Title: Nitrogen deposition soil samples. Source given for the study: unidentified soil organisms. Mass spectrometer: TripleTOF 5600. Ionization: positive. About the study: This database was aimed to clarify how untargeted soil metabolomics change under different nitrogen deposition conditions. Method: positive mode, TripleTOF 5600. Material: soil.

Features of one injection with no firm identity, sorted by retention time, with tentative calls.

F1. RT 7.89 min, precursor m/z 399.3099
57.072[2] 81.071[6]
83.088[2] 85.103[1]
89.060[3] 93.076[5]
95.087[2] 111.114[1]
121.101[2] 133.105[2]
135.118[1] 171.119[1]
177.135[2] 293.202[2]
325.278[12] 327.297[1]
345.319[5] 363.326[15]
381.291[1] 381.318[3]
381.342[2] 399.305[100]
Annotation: Tentative composition C21H44NaO5+. Another ion of the same compound would help confirm this.

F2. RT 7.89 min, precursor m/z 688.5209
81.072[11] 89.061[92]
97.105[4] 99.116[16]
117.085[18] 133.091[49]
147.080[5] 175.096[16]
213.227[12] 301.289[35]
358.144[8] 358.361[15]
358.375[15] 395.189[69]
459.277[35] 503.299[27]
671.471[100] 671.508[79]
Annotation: Tentative composition C34H74NO12+. This scan alone may not settle the call.

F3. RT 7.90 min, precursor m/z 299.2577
57.073[100] 67.054[26] [C5H7+]
69.072[43] 71.087[18] [C5H11+]
79.059[14] 81.069[19] [C6H9+]
83.086[43] [C6H11+] 85.099[14]
95.085[91] [C7H11+] 97.102[26] [C7H13+]
105.068[21] 107.082[11]
109.100[65] [C8H13+] 111.110[11]
119.086[37] [C9H11+] 127.113[12] [C8H15O+]
133.102[12] [C10H13+] 155.148[26]
175.145[21] 177.163[28]
263.234[17] 281.247[44] [C18H33O2+ (loss of H2O)]
Annotation: Ion C18H35O3+, likely [M+H]+ of C18H34O3; structure open. Estimated probability 0.78.
Possible structures (probability): FA 18:1+1O, CCCCCCCCC1OC1CCCCCCCC(=O)O as [M+H]+ 0.27; 9,10-Dihydroxystearic acid, CCCCCCCCC(O)C(O)CCCCCCCC(=O)O as [M+H-H2O]+ 0.08; 12-Oxooctadecanoic acid, CCCCCCC(=O)CCCCCCCCCCC(=O)O as [M+H]+ 0.04; 6,7-dihydroxyoctadecanoic acid, CCCCCCCCCCCC(O)C(O)CCCCC(=O)O as [M+H-H2O]+ 0.04; none of these 0.57

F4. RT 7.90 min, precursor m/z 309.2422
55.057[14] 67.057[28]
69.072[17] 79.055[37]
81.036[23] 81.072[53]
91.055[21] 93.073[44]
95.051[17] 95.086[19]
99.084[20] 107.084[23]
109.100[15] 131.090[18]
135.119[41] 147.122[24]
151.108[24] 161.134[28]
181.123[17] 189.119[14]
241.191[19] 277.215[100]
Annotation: The ion is C19H33O3+. This scan alone may not settle the call. Some main peaks are unassigned, so the spectrum may be mixed.

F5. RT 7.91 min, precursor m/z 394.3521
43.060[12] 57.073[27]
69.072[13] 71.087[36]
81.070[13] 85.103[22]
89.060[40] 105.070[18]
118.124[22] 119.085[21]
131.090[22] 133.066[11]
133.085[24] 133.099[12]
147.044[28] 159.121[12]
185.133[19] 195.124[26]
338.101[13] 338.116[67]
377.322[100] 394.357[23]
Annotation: Tentative composition C21H48NO5+. This scan alone may not settle the call.

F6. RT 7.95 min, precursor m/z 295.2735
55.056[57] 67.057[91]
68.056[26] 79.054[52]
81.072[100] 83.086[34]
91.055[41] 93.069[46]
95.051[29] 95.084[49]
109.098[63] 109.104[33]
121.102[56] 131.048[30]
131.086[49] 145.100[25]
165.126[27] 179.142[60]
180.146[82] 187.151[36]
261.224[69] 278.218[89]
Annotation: Tentative composition C18H35N2O+. Another ion of the same compound would help confirm this. Some main peaks are unassigned, so the spectrum may be mixed.

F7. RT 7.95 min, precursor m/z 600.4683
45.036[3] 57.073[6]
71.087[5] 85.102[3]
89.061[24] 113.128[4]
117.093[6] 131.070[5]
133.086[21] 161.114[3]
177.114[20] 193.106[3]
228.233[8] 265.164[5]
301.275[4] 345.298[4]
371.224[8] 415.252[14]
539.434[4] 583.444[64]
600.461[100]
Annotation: Losses from the precursor: NH3 to 583.444. Small ions: 89.061 C4H9O2+, 71.087 C5H11+. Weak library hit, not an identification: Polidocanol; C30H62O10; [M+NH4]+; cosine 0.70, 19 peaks.

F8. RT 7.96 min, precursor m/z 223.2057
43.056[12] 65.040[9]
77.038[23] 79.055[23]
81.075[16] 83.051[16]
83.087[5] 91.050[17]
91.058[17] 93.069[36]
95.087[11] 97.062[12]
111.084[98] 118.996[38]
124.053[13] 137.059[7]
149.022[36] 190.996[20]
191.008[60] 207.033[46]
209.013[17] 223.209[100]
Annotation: Small ions: 95.087 C7H11+, 83.087 C6H11+, 79.055 C6H7+, 65.040 C5H5+, 43.056 C3H7+.

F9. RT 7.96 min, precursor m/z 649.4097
107.087[5] 135.118[7] [C10H15+]
161.134[6] 163.150[5] [C12H19+]
175.149[12] [C13H19+] 177.055[67] [C10H9O3+]
177.164[9] [C13H21+] 189.163[16] [C14H21+]
195.065[35] [C10H11O4+] 201.163[14] [C15H21+]
203.178[24] [C15H23+] 215.178[7] [C16H23+]
247.167[9] [C16H23O2+] 261.189[10]
391.323[6] [C25H43O3+] 391.339[8]
409.349[22] [C29H45O+] 411.332[19]
427.354[12] [C29H47O2+] 437.341[100] [C30H45O2+]
631.372[8] 649.404[22] [C40H57O7+ (precursor)]
Annotation: [M+H]+ of C40H56O7; a weak lead is Eucalyptolic acid, COc1cc(C=CC(=O)OC2C(O)CC3(C)C(CCC4(C)C3CC=C3C5CC(C)(C)CCC5(C(=O)O)CCC34C)C2(C)C)ccc1O or something close to it. Estimated probability 0.50.

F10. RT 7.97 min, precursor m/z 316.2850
57.073[32] 67.055[21] [C5H7+]
71.087[29] 79.056[24] [C6H7+]
81.070[53] [C6H9+] 83.086[36] [C6H11+]
91.057[18] 95.087[40] [C7H11+]
97.103[33] 109.103[21] [C8H13+]
111.116[14] [C8H15+] 123.118[19] [C9H15+]
141.129[58] [C9H17O+] 175.142[14]
179.141[18] 193.159[15]
228.233[100] [C14H30NO+ (loss of C4H8O2)] 245.231[47]
263.242[20] 281.247[79] [C18H33O2+ (loss of H2O + NH3)]
298.271[16] [C18H36NO2+ (loss of H2O)] 299.251[14]
Annotation: The ion is C18H38NO3+. This scan alone may not settle the call. Estimated probability 0.98.

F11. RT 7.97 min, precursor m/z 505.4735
81.072[4] 95.085[9] [C7H11+]
107.089[6] 109.100[5] [C8H13+]
121.099[5] [C4H13N2O2+] 135.120[4]
149.132[6] [C11H17+] 161.132[4] [C12H17+]
163.147[5] [C12H19+] 173.136[4]
228.231[100] [C14H30NO+] 243.210[6] [C18H27+]
261.219[17] 278.248[9] [C18H32NO+]
364.293[5]
Annotation: Tentative composition C32H61N2O2+. Estimated probability 0.68.
Possible structures for C32H57NO2 [M+NH4]+ (probability): CCC=CCC=CCC=CCCCCCCCC(=O)NC(=O)CCCCCCCCCCCCC (in silico) 0.20; none of these 0.80

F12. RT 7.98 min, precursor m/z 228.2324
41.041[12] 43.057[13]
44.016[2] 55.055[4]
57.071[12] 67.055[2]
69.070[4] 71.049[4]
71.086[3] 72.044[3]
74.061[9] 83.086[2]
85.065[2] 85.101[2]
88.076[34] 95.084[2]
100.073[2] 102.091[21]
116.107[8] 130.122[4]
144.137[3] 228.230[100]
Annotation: Small ions: 88.076 C4H10NO+, 85.101 C6H13+, 83.086 C6H11+, 74.061 C3H8NO+, 72.044 C3H6NO+, 71.086 C5H11+, 69.070 C5H9+, 57.071 C4H9+, 55.055 C4H7+.

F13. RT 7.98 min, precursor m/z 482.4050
45.038[5] 57.071[6] [C4H9+]
71.087[10] [C5H11+] 85.102[10] [C6H13+]
89.060[32] 99.114[5]
113.132[4] [C8H17+] 133.086[29]
177.113[13] 228.231[9] [C14H30NO+]
271.261[7] 283.057[5]
283.173[27] [C12H27O7+] 315.288[6]
441.161[4] 465.314[4]
465.377[100] [C25H53O7+ (loss of NH3)]
Annotation: Ion C25H56NO7+, likely [M+NH4]+ of C25H52O7; structure open. Estimated probability 0.87.
Possible structures for C25H52O7 [M+NH4]+ (probability): CCCCCCCCCCCCCOCCOCCOCCOCCOCCOCCO 0.33; CC(C)CCCCCCCCCCOCCOCCOCCOCCOCCOCCO 0.15; none of these 0.52

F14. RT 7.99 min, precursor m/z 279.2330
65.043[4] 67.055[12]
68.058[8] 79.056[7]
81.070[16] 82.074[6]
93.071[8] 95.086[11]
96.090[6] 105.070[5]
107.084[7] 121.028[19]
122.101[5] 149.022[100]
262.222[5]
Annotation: Tentative composition C18H31O2+. Some main peaks are unassigned, so the spectrum may be mixed.

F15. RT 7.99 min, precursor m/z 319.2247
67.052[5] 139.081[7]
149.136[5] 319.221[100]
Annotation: The ion is C18H32NaO3+. Another ion of the same compound would help confirm this.

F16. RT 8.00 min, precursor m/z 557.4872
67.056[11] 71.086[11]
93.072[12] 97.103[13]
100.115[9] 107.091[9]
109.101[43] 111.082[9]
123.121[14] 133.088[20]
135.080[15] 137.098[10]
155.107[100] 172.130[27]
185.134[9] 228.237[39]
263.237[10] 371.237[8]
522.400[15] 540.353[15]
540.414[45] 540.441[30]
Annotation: Small ions: 111.082 C7H11O+, 109.101 C8H13+, 97.103 C7H13+, 71.086 C5H11+, 67.056 C5H7+.

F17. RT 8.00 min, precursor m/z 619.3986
83.085[16] [C6H11+] 133.103[29]
147.043[54] [C9H7O2+] 149.132[13] [C11H17+]
159.119[19] 163.149[20] [C12H19+]
165.056[32] [C9H9O3+] 175.151[23]
177.167[24] 187.149[14] [C14H19+]
189.160[42] 201.161[42]
203.176[38] 213.164[23] [C16H21+]
215.181[26] [C16H23+] 261.189[43]
299.199[13] [C20H27O2+] 409.342[31]
437.327[48] [C26H45O5+] 437.344[100] [C30H45O2+]
455.353[16] [C30H47O3+] 619.396[46] [C39H55O6+ (precursor)]
Annotation: [M+H]+ of C39H54O6; a weak lead is 3-O-cis-Coumaroylmaslinic acid, CC1(C)CCC2(C(=O)O)CCC3(C)C(=CCC4C5(C)CC(O)C(OC(=O)C=Cc6ccc(O)cc6)C(C)(C)C5CCC43C)C2C1 or something close to it. Class: Prenol lipids. Estimated probability 0.51.
Possible structures for C39H54O6 [M+H]+ (probability): 3-O-cis-Coumaroylmaslinic acid, CC1(C)CCC2(C(=O)O)CCC3(C)C(=CCC4C5(C)CC(O)C(OC(=O)C=Cc6ccc(O)cc6)C(C)(C)C5CCC43C)C2C1 0.17; CC1CCC2(C(=O)O)CCC3(C)C(=CCC4C5(C)CC(O)C(OC(=O)C=Cc6ccc(O)cc6)C(C)(C)C5CCC43C)C2C1C 0.09; none of these 0.74

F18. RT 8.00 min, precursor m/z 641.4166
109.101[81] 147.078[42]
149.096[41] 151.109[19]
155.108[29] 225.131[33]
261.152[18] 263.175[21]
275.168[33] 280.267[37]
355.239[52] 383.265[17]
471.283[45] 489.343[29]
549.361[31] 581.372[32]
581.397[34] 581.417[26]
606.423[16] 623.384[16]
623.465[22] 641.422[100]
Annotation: Losses from the precursor: C2H4O2 to 581.397. Small ions: 155.108 C9H15O2+, 109.101 C8H13+.

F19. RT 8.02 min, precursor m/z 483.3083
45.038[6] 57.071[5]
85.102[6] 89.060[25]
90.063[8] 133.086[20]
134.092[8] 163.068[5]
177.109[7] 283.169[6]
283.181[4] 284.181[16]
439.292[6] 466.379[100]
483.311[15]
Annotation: Tentative composition C28H44NaO5+. Another ion of the same compound would help confirm this. Some main peaks are unassigned, so the spectrum may be mixed.

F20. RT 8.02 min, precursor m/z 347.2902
55.056[31] [C4H7+] 67.054[51] [C5H7+]
69.070[12] [C5H9+] 77.041[8]
79.054[14] [C6H7+] 81.071[24] [C6H9+]
83.089[18] 93.072[10]
95.087[11] 97.102[25] [C7H13+]
100.074[12] 107.087[19] [C8H11+]
109.100[92] [C8H13+] 117.069[12] [C9H9+]
119.087[10] [C9H11+] 125.094[35]
135.082[16] [C9H11O+] 137.096[16] [C9H13O+]
155.106[100] [C9H15O2+] 156.138[20] [C9H18NO+]
171.101[20] [C9H15O3+] 172.131[22]
Annotation: Tentative composition C18H39N2O4+. Estimated probability 0.56.

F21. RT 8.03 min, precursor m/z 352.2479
74.097[13] [C4H12N+] 81.019[46] [CH5O4+]
89.059[10] 91.063[6]
94.028[12] 95.084[9]
150.093[11] [C9H12NO+] 165.113[6] [C7H17O4+]
194.114[100] [C9H17NNaO2+] 195.114[13]
316.205[16] 352.245[31] [C18H35NNaO4+ (precursor)]
Annotation: Ion C18H35NNaO4+, likely [M+Na]+ of C18H35NO4; structure open. This scan alone may not settle the call. Estimated probability 0.71.
Possible structures for C18H35NO4 [M+Na]+ (probability): CCCCCCCCC1OOC(CCCCCCCC(N)=O)O1 (in silico) 0.14; none of these 0.86

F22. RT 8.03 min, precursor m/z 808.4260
137.062[6] 161.060[38] [C10H9O2+]
179.071[79] [C10H11O3+] 199.078[20]
231.078[8] 259.077[5] [C18H11O2+]
261.159[7] 263.107[5] [C18H15O2+]
263.129[20] [C15H19O4+] 291.100[57] [C19H15O3+]
301.145[17] [C18H21O4+] 311.108[6] [C22H15O2+]
323.129[91] [C20H19O4+] 324.127[6] [C12H22NO9+]
339.112[4] 393.172[53]
393.195[10] 425.199[100]
527.255[7] 527.277[9] [C34H39O5+]
808.426[20] [C45H62NO12+ (precursor)]
Annotation: Tentative composition C45H62NO12+. Estimated probability 0.80.
